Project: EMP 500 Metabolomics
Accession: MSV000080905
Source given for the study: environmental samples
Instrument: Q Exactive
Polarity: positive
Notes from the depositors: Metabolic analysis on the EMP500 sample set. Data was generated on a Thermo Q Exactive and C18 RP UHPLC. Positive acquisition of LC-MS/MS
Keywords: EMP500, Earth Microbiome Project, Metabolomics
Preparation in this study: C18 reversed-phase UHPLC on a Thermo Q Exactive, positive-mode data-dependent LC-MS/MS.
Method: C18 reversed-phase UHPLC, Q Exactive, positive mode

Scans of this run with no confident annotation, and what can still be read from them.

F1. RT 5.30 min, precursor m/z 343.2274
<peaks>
<pt mz="57.0704" intensity="1337" label="C4H9+"/>
<pt mz="72.9979" intensity="187"/>
<pt mz="80.9481" intensity="2917"/>
<pt mz="82.9446" intensity="186"/>
<pt mz="89.0600" intensity="277"/>
<pt mz="90.1030" intensity="176"/>
<pt mz="132.0449" intensity="228"/>
<pt mz="222.7949" intensity="193"/>
<pt mz="245.1543" intensity="182" label="C16H21O2+ (C6H10O lost)"/>
<pt mz="284.8170" intensity="210"/>
<pt mz="287.1644" intensity="1189" label="C18H23O3+ (C4H8 lost)"/>
<pt mz="315.2312" intensity="443" label="C21H31O2+ (CO lost)"/>
<pt mz="325.2170" intensity="1311" label="C22H29O2+ (H2O lost)"/>
<pt mz="343.2275" intensity="10000" label="C22H31O3+ (precursor)"/>
</peaks>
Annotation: Ion formula probably C22H31O3+.

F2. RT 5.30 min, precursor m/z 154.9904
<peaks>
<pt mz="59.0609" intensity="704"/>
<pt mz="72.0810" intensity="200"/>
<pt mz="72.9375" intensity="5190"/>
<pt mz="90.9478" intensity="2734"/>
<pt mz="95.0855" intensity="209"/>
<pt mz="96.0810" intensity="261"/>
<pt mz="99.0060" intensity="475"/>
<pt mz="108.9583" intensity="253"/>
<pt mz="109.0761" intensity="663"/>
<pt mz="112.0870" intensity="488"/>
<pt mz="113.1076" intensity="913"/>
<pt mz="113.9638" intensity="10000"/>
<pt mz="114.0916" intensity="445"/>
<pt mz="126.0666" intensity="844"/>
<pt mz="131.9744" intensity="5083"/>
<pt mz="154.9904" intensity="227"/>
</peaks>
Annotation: Reads as inorganic or metal-containing ion.

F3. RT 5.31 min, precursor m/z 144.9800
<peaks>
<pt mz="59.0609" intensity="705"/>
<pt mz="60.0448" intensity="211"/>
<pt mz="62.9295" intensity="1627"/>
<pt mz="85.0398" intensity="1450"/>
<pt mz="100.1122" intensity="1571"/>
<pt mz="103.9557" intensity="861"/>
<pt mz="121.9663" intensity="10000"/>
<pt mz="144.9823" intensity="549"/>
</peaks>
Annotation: Reads as inorganic or metal-containing ion. This scan alone may not settle the call.

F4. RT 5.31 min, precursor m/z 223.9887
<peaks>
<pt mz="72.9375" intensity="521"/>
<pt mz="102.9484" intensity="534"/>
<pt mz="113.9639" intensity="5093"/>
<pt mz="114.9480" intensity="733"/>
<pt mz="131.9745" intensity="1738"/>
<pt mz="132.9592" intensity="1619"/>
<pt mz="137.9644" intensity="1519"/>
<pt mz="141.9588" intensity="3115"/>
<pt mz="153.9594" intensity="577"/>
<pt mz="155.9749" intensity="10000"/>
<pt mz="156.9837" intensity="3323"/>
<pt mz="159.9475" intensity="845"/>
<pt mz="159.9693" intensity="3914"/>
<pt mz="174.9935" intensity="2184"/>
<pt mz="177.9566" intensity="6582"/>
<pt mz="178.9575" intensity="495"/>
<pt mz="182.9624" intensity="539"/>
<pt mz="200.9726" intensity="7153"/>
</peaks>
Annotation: Reads as inorganic or metal-containing ion.

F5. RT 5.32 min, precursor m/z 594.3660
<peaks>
<pt mz="57.0704" intensity="10000" label="C4H9+"/>
<pt mz="69.0703" intensity="943" label="C5H9+"/>
<pt mz="80.9482" intensity="1348"/>
<pt mz="127.0754" intensity="966" label="C7H11O2+"/>
<pt mz="177.1271" intensity="2123" label="C12H17O+"/>
<pt mz="179.1077" intensity="884" label="C11H15O2+"/>
<pt mz="183.1384" intensity="8682" label="C11H19O2+"/>
<pt mz="191.1075" intensity="1014" label="C12H15O2+"/>
<pt mz="219.1743" intensity="892" label="C15H23O+"/>
<pt mz="247.1694" intensity="9263" label="C16H23O2+"/>
<pt mz="248.1722" intensity="921"/>
<pt mz="257.1534" intensity="1101" label="C17H21O2+"/>
<pt mz="263.1635" intensity="1760" label="C16H23O3+"/>
<pt mz="315.1587" intensity="4609" label="C19H23O4+"/>
<pt mz="331.2272" intensity="2261" label="C21H31O3+"/>
<pt mz="371.2222" intensity="2488" label="C23H31O4+"/>
<pt mz="473.2904" intensity="3022" label="C28H41O6+"/>
<pt mz="517.3167" intensity="1354" label="C30H45O7+ (C2H7NO2 lost)"/>
</peaks>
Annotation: Likely formula C32H48O9 ([M+NH4]+, ion C32H52NO9+).

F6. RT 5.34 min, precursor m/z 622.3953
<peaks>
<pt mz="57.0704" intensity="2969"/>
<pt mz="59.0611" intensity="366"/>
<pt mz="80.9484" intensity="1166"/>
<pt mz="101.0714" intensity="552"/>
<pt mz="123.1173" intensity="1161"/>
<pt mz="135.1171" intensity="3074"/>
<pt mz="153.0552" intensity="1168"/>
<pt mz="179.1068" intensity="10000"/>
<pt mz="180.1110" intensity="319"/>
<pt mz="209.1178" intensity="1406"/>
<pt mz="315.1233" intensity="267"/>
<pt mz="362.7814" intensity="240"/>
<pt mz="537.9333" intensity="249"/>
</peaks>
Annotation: By mass alone: 153.0552 C8H9O3+, 135.1171 C10H15+, 123.1173 C9H15+, 101.0714 C4H9N2O+, 57.0704 C4H9+. No formula scored well. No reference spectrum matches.

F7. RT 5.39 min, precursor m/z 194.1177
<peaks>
<pt mz="58.0656" intensity="1840" label="C3H8N+"/>
<pt mz="89.0597" intensity="224"/>
<pt mz="107.0491" intensity="331" label="C7H7O+ (C4H9NO lost)"/>
<pt mz="135.0442" intensity="5293" label="C8H7O2+ (C3H9N lost)"/>
<pt mz="135.0915" intensity="119"/>
<pt mz="136.0477" intensity="158"/>
<pt mz="152.1183" intensity="118"/>
<pt mz="194.1176" intensity="10000" label="C11H16NO2+ (precursor)"/>
</peaks>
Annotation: Likely formula C11H16NO2 ([M]+, ion C11H16NO2+).
Candidates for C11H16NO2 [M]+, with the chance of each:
- (4-carboxyphenyl)methyl-trimethylazanium, C[N+](C)(C)Cc1ccc(C(=O)O)cc1 0.57
- (3-carboxyphenyl)methyl-trimethylazanium, C[N+](C)(C)Cc1cccc(C(=O)O)c1 0.06
- none of these 0.37

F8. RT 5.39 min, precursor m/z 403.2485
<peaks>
<pt mz="57.0705" intensity="10000" label="C4H9+"/>
<pt mz="80.9483" intensity="2449"/>
<pt mz="82.9450" intensity="1658"/>
<pt mz="121.1015" intensity="1046" label="C9H13+"/>
<pt mz="129.0187" intensity="2964" label="C5H5O4+"/>
<pt mz="165.0903" intensity="1180" label="C10H13O2+"/>
<pt mz="167.1071" intensity="1025" label="C10H15O2+"/>
<pt mz="231.1020" intensity="1780" label="C14H15O3+"/>
<pt mz="245.1167" intensity="1030" label="C15H17O3+"/>
<pt mz="259.1698" intensity="1204" label="C17H23O2+"/>
<pt mz="262.7345" intensity="1011"/>
<pt mz="273.1110" intensity="1449" label="C16H17O4+"/>
<pt mz="283.1689" intensity="2881" label="C19H23O2+"/>
<pt mz="287.1652" intensity="2646" label="C18H23O3+"/>
<pt mz="319.1898" intensity="1432" label="C19H27O4+ (C5H8O lost)"/>
<pt mz="329.1753" intensity="8989" label="C20H25O4+ (C4H10O lost)"/>
<pt mz="341.2114" intensity="3879" label="C22H29O3+ (C2H6O2 lost)"/>
<pt mz="403.2495" intensity="7764" label="C24H35O5+ (precursor)"/>
</peaks>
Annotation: Ion formula probably C24H35O5+.
